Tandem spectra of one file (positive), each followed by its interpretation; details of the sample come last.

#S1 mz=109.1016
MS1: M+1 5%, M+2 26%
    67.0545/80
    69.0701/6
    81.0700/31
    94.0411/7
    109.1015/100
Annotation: Best ion formula, uncertain: C8H13+. (p = 0.74). Elutes at 990 s. Energy setting: 40.
Annotated peaks: 67.0545 C5H7+ loss of C3H6; 69.0701 C5H9+ loss of C3H4; 81.0700 C6H9+ loss of C2H4; 109.1015 C8H13+ precursor

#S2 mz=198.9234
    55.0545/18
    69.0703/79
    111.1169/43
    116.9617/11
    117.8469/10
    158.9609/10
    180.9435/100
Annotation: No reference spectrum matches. Formula: undetermined. The spectrum may be mixed. Elutes at 990 s. Energy setting: 40.

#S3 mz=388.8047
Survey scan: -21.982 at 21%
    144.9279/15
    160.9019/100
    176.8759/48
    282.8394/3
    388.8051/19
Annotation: Reads as inorganic or metal-containing ion. (p = 0.80). Elutes at 986 s. Energy setting: 40.

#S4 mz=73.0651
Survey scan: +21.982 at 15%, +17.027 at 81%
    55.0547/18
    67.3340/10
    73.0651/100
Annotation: Ion formula C4H9O+; adduct and structure open. Possibly formed in the source. (p = 0.96). Elutes at 990 s. Energy setting: 40.
Annotated peaks: 55.0547 C4H7+ loss of H2O; 73.0651 C4H9O+ precursor

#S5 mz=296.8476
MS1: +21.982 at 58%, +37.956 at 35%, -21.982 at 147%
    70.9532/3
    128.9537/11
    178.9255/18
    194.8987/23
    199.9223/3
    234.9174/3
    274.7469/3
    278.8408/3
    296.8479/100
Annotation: Reads as inorganic or metal-containing ion. (p = 0.80). Elutes at 987 s. Energy setting: 40.

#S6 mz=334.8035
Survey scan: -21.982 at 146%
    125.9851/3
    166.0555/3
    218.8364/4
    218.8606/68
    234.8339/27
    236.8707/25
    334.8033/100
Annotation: Reads as inorganic or metal-containing ion. (p = 0.80). Elutes at 991 s. Energy setting: 40.

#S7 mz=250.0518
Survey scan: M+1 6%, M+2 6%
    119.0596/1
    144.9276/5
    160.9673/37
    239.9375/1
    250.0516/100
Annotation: Reads as inorganic or metal-containing ion. (p = 0.65). Elutes at 988 s. Energy setting: 40.

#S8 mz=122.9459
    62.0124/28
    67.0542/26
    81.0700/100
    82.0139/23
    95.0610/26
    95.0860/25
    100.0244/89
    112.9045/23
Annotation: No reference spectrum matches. Formula: undetermined. The spectrum may be mixed. Elutes at 991 s. Energy setting: 40.

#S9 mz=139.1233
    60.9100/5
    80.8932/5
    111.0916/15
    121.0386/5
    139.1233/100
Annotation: Ion formula C8H15N2+; adduct and structure open. The spectrum may be mixed. Elutes at 992 s. Energy setting: 40.

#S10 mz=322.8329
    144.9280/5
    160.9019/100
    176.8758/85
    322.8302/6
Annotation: Reads as inorganic or metal-containing ion. (p = 0.80). Elutes at 986 s. Energy setting: 40.

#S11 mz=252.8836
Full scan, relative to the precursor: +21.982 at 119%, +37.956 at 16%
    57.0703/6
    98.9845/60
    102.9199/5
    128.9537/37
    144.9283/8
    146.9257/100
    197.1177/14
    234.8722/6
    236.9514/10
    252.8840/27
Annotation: Reads as inorganic or metal-containing ion. (p = 0.80). Elutes at 986 s. Energy setting: 40.

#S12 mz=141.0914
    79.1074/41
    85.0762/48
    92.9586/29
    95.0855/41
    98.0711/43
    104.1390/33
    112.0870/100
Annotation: Likely formula C8H12O2 ([M+H]+, ion C8H13O2+). The spectrum may be mixed. Elutes at 991 s. Energy setting: 40.

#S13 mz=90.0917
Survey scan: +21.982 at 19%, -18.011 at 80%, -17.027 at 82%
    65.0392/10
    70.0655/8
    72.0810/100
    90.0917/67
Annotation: Tentatively Dimethylethanolamine, CN(C)CCO or a related isomer (C4H11NO, [M+H]+). (p = 0.51). Elutes at 989 s. Energy setting: 40.
Annotated peaks: 72.0810 C4H10N+ loss of H2O; 90.0917 C4H12NO+ precursor
Structure candidates for C4H11NO [M+H]+, most likely first: Dimethylethanolamine, CN(C)CCO (48%); not listed (52%)

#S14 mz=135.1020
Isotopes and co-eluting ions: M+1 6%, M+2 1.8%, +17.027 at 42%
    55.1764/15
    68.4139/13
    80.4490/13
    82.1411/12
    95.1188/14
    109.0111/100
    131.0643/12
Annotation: Best ion formula, uncertain: C6H15O3+. Some main peaks are unassigned, so the spectrum may be mixed. Elutes at 991 s. Energy setting: 40.

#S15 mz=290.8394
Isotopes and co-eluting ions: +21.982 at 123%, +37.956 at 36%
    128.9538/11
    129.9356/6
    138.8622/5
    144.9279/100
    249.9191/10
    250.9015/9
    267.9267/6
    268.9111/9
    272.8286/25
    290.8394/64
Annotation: Reads as inorganic or metal-containing ion. (p = 0.80). Elutes at 990 s. Energy setting: 40.

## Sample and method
MS platform: Thermo Q Exactive HF-X Orbitrap
Study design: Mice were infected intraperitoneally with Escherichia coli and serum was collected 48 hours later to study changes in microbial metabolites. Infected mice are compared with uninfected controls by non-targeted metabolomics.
Sample: run type: pooled QC; method: positive ion data-dependent MS/MS; material: Blood (serum); chromatography: HILIC; SeQuant ZIC- pHILIC (150 x 2.1mm,5um)
Dataset: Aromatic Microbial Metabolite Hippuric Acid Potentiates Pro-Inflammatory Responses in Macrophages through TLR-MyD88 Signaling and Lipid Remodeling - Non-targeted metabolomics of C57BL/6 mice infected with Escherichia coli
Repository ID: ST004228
